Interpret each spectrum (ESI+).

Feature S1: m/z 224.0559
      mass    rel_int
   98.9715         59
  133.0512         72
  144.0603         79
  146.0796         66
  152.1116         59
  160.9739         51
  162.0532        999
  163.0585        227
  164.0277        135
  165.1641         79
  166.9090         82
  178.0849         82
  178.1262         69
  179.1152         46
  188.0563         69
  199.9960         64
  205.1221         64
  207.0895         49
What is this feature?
The ion is C10H10NO5+. A better scan would help confirm this. It comes off at 0.8 min.

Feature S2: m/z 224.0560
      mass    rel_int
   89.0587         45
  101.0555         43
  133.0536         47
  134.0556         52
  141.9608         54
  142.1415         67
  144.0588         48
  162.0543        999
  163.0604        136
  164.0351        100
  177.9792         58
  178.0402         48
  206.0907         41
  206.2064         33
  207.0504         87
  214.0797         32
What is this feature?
Likely formula C10H9NO5 ([M+H]+, ion C10H10NO5+). A better scan would help confirm this. It comes off at 0.8 min.
Annotated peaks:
  162.0543 C9H8NO2+ (CH2O3 lost)
Ranked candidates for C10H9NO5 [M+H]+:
  2,3-dihydro-3,5-dihydroxy-2-oxo-3-indoleacetic acid, O=C(O)CC1(O)C(=O)Nc2ccc(O)cc21, p=32%
  3-(2-carboxyethanimidoyl)-2-hydroxybenzoic acid, N=C(CC(=O)O)c1cccc(C(=O)O)c1O, p=3%
  none of these, p=65%

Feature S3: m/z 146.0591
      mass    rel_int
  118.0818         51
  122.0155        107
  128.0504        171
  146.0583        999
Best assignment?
Tentative composition C9H8NO+. A better scan would help confirm this. It comes off at 1.3 min.

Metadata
Sample origin: Homo sapiens
Acquired on: maXis
Preparation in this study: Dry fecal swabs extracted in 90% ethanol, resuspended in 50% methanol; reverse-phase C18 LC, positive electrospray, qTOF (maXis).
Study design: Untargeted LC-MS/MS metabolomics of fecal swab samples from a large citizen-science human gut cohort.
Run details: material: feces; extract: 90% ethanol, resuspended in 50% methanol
Dataset: AmericanGut3K dataset
